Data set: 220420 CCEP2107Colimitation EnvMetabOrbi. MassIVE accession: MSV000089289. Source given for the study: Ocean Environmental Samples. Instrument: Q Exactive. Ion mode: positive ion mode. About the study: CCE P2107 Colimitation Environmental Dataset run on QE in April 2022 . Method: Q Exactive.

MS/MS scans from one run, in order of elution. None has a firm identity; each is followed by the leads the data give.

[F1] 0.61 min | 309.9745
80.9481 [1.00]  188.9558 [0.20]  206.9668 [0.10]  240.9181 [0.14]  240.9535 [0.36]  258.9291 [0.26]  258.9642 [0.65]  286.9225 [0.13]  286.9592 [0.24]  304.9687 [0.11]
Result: Likely inorganic or metal-containing ion.

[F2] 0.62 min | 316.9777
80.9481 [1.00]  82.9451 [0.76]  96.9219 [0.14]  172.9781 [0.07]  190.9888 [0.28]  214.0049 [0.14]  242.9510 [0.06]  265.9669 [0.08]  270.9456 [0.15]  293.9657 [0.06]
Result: Likely inorganic or metal-containing ion.

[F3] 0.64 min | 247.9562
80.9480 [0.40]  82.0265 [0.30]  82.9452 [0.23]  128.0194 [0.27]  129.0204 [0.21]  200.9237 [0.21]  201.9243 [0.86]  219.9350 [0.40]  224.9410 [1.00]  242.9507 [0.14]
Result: Likely inorganic or metal-containing ion.

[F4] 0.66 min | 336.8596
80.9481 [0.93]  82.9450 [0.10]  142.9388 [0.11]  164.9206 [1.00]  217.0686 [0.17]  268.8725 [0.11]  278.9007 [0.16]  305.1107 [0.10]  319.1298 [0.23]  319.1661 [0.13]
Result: Likely inorganic or metal-containing ion.

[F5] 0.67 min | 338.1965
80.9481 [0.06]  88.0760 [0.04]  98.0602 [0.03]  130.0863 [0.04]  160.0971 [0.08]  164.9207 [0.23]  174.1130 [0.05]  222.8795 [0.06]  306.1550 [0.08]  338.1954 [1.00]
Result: Ion formula probably C18H28NO5+. This ion alone may not settle the call.

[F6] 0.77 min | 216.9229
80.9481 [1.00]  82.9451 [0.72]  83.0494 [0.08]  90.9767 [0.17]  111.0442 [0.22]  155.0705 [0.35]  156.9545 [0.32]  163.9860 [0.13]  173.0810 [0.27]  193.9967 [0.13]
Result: Likely inorganic or metal-containing ion.

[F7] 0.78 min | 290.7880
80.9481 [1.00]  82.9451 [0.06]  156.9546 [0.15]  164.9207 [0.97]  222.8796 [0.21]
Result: Likely inorganic or metal-containing ion.

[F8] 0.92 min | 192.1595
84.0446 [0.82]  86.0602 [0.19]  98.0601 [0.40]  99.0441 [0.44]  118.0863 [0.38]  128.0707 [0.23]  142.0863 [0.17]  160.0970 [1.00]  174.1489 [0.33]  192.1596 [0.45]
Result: Ion C9H22NO3+, likely [M+H]+ of C9H21NO3; structure open.
Peak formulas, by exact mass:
  m/z 192.1596 C9H22NO3+ precursor
  m/z 174.1489 C9H20NO2+ (loss of H2O)
  m/z 118.0863 C5H12NO2+ (loss of C4H10O)
  m/z 99.0441 C5H7O2+ (loss of C4H15NO)
  m/z 98.0601 C5H8NO+ (loss of C4H14O2)
  m/z 86.0602 C4H8NO+
  m/z 84.0446 C4H6NO+

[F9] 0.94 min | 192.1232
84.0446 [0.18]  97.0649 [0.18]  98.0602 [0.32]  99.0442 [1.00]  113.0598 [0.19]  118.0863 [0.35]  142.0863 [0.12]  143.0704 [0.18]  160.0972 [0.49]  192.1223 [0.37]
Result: Ion C8H18NO4+, likely [M+H]+ of C8H17NO4; structure open. Likely class: Organooxygen compounds.
Peak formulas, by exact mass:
  m/z 192.1223 C8H18NO4+ precursor
  m/z 160.0972 C7H14NO3+ (loss of CH4O)
  m/z 143.0704 C7H11O3+ (loss of CH7NO)
  m/z 142.0863 C7H12NO2+ (loss of CH6O2)
  m/z 118.0863 C5H12NO2+ (loss of C3H6O2)
  m/z 113.0598 C6H9O2+ (loss of C2H9NO2)
  m/z 99.0442 C5H7O2+ (loss of C3H11NO2)
  m/z 98.0602 C5H8NO+ (loss of C3H10O3)
  m/z 97.0649 C6H9O+ (loss of C2H9NO3)
  m/z 84.0446 C4H6NO+

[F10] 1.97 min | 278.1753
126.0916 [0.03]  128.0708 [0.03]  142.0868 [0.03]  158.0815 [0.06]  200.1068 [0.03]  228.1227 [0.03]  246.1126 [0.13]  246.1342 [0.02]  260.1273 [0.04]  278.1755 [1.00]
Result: Ion formula probably C16H24NO3+.

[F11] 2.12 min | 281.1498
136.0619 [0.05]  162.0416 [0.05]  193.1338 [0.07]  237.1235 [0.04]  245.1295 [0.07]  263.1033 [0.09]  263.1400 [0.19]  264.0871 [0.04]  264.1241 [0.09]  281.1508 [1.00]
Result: Ion formula probably C14H21N2O4+.
Peak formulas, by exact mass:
  m/z 281.1508 C14H21N2O4+ precursor
  m/z 264.1241 C14H18NO4+ (loss of NH3)
  m/z 263.1400 C14H19N2O3+ (loss of H2O)
  m/z 245.1295 C14H17N2O2+ (loss of 2 H2O)
  m/z 237.1235 C12H17N2O3+ (loss of C2H4O)
  m/z 193.1338 C11H17N2O+ (loss of C3H4O3)
  m/z 162.0416 C8H6N2O2+•

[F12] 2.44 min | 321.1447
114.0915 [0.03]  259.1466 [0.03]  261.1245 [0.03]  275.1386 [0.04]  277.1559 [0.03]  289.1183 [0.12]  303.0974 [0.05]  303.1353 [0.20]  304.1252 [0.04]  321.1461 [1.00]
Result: The ion is C16H21N2O5+.

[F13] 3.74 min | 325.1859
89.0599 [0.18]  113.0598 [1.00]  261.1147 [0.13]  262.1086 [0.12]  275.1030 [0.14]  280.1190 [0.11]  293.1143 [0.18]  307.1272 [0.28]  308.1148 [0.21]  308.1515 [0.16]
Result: Ion formula probably C14H29O8+.

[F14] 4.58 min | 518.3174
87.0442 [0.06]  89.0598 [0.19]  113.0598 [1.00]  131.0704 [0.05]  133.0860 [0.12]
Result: Ion C22H48NO12+, likely [M+NH4]+ of C22H44O12; structure open.
Peak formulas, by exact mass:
  m/z 133.0860 C6H13O3+
  m/z 131.0704 C6H11O3+
  m/z 113.0598 C6H9O2+
  m/z 89.0598 C4H9O2+
  m/z 87.0442 C4H7O2+

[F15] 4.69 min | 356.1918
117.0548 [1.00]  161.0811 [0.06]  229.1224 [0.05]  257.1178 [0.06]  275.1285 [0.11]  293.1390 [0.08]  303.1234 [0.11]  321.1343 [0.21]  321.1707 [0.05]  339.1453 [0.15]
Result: [M+NH4]+ of C14H26O9; a weak lead is COC(=O)COCCOCCOCCOCCOCC(=O)OC or something close to it.
Peak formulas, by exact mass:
  m/z 161.0811 C7H13O4+
  m/z 117.0548 C5H9O3+
Possible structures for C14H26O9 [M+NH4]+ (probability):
  COC(=O)COCCOCCOCCOCCOCC(=O)OC 0.08
  O=C(O)CCOCCOCCOCCOCCOCCC(=O)O 0.05
  other 0.87

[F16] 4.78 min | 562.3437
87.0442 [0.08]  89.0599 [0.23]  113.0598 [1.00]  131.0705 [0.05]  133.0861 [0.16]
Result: Ion C24H52NO13+, likely [M+NH4]+ of C24H48O13; structure open. Likely class: Organooxygen compounds. This scan alone may not settle the call.
Peak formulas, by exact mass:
  m/z 133.0861 C6H13O3+
  m/z 131.0705 C6H11O3+
  m/z 113.0598 C6H9O2+
  m/z 89.0599 C4H9O2+
  m/z 87.0442 C4H7O2+
Possible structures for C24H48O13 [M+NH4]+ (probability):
  CC(=O)OCCOCCOCCOCCOCCOCCOCCOCCOCCOCCOCCO (in silico) 0.20
  other 0.80

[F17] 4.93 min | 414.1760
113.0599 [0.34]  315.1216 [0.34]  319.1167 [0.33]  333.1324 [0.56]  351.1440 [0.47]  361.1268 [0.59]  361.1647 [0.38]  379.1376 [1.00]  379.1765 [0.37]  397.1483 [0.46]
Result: Ion C19H28NO9+, likely [M+NH4]+ of C19H24O9; structure open.

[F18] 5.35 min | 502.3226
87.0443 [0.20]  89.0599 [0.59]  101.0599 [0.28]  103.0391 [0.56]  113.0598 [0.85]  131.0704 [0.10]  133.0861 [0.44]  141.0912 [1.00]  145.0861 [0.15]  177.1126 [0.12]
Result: Ion C22H48NO11+, likely [M+NH4]+ of C22H44O11; structure open.
Peak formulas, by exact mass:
  m/z 177.1126 C8H17O4+
  m/z 145.0861 C7H13O3+
  m/z 141.0912 C8H13O2+
  m/z 133.0861 C6H13O3+
  m/z 131.0704 C6H11O3+
  m/z 113.0598 C6H9O2+
  m/z 103.0391 C4H7O3+
  m/z 101.0599 C5H9O2+
  m/z 89.0599 C4H9O2+
  m/z 87.0443 C4H7O2+

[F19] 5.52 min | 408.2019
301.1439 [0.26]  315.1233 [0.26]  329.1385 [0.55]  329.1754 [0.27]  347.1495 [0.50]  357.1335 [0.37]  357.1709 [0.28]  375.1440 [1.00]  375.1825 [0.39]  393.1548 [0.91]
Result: Likely metal adduct ion.

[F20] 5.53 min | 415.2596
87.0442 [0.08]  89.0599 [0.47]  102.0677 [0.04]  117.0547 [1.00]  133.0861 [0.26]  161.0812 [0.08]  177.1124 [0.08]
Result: Small ions: 161.0812 C7H13O4+, 133.0861 C6H13O3+, 117.0547 C5H9O3+, 89.0599 C4H9O2+, 87.0442 C4H7O2+. Formula: undetermined. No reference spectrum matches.

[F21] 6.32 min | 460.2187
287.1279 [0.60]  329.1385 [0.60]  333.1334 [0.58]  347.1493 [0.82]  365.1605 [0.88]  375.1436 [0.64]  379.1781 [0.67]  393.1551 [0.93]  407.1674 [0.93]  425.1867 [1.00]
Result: Ion C21H34NO10+, likely [M+NH4]+ of C21H30O10; structure open.
Peak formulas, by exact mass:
  m/z 393.1551 C20H25O8+ (loss of CH9NO2)
  m/z 375.1436 C20H23O7+ (loss of CH11NO3)
  m/z 365.1605 C19H25O7+ (loss of C2H9NO3)
  m/z 347.1493 C19H23O6+
  m/z 333.1334 C18H21O6+
  m/z 329.1385 C19H21O5+

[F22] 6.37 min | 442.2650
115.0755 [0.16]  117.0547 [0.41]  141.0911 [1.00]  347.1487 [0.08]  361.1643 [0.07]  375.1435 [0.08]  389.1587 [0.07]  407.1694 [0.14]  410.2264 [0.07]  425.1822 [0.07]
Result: Ion C19H40NO10+, likely [M+NH4]+ of C19H36O10; structure open. Likely class: Carboxylic acids and derivatives.
Peak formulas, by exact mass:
  m/z 141.0911 C8H13O2+
  m/z 117.0547 C5H9O3+
  m/z 115.0755 C6H11O2+

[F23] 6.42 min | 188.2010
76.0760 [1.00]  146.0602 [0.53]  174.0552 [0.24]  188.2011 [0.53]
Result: Ion C11H26NO+, likely [M+H]+ of C11H25NO; structure open.
Peak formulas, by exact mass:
  m/z 188.2011 C11H26NO+ precursor
  m/z 76.0760 C3H10NO+
Possible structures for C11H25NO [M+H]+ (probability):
  3-(octan-3-ylamino)propan-1-ol, CCCCCC(CC)NCCCO 0.12
  CCCCC(CC)COCCCN 0.04
  other 0.84

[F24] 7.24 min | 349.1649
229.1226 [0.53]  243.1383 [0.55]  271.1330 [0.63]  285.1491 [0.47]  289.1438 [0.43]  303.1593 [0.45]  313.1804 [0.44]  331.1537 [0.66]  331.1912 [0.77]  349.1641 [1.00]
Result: The ion is C19H25O6+.
Peak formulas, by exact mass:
  m/z 349.1641 C19H25O6+ precursor
  m/z 331.1537 C19H23O5+ (loss of H2O)
  m/z 303.1593 C18H23O4+ (loss of CH2O2)
  m/z 289.1438 C17H21O4+ (loss of C2H4O2)
  m/z 285.1491 C18H21O3+ (loss of CH2O2 + H2O)
  m/z 271.1330 C17H19O3+ (loss of C2H6O3)
  m/z 243.1383 C16H19O2+
  m/z 229.1226 C15H17O2+

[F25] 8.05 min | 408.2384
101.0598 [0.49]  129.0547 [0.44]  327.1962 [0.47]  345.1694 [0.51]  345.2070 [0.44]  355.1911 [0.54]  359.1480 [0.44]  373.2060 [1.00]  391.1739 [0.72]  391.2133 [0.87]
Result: The ion is C22H34NO6+.
Peak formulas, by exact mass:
  m/z 355.1911 C22H27O4+ (loss of 2 H2O + NH3)
  m/z 345.2070 C21H29O4+ (loss of CH5NO2)
  m/z 345.1694 C20H25O5+ (loss of C2H9NO)
  m/z 327.1962 C21H27O3+ (loss of CH7NO3)
  m/z 129.0547 C6H9O3+
  m/z 101.0598 C5H9O2+

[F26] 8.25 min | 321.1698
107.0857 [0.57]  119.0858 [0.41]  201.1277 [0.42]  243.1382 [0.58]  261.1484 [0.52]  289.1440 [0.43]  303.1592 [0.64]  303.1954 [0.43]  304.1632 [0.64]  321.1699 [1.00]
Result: Ion C18H25O5+, likely [M+H]+ of C18H24O5; structure open.
Peak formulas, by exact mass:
  m/z 321.1699 C18H25O5+ precursor
  m/z 303.1592 C18H23O4+ (loss of H2O)
  m/z 289.1440 C17H21O4+ (loss of CH4O)
  m/z 261.1484 C16H21O3+ (loss of C2H4O2)
  m/z 243.1382 C16H19O2+ (loss of C2H6O3)
  m/z 201.1277 C14H17O+
  m/z 119.0858 C9H11+
  m/z 107.0857 C8H11+

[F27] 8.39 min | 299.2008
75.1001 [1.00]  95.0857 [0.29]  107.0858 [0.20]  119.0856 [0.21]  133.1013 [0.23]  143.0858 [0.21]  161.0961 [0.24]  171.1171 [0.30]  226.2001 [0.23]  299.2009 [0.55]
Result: The ion is C20H27O2+.
Peak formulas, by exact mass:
  m/z 299.2009 C20H27O2+ precursor
  m/z 171.1171 C13H15+
  m/z 161.0961 C11H13O+
  m/z 143.0858 C11H11+
  m/z 133.1013 C10H13+
  m/z 119.0856 C9H11+
  m/z 107.0858 C8H11+
  m/z 95.0857 C7H11+

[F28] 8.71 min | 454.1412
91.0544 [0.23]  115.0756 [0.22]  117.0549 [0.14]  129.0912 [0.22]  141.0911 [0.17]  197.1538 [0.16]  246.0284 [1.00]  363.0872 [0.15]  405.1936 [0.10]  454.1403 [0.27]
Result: Small ions: 141.0911 C8H13O2+, 129.0912 C7H13O2+, 117.0549 C5H9O3+, 115.0756 C6H11O2+, 91.0544 C7H7+. Ranked ion formulas (unconfirmed): C21H25N3NaO5S+ 0.13. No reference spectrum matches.

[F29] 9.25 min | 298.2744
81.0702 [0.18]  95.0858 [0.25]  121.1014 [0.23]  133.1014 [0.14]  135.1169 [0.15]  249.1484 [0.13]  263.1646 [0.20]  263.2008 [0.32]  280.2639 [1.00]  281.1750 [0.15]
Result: Ion formula probably C18H36NO2+.
Peak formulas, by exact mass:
  m/z 280.2639 C18H34NO+ (loss of H2O)
  m/z 135.1169 C10H15+
  m/z 133.1014 C10H13+
  m/z 121.1014 C9H13+
  m/z 95.0858 C7H11+
  m/z 81.0702 C6H9+

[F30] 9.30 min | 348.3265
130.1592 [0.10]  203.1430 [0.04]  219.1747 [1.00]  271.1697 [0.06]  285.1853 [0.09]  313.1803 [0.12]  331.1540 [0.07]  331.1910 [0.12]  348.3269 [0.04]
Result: Ion formula probably C23H42NO+.
Peak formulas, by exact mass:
  m/z 348.3269 C23H42NO+ precursor
  m/z 219.1747 C15H23O+
  m/z 130.1592 C8H20N+
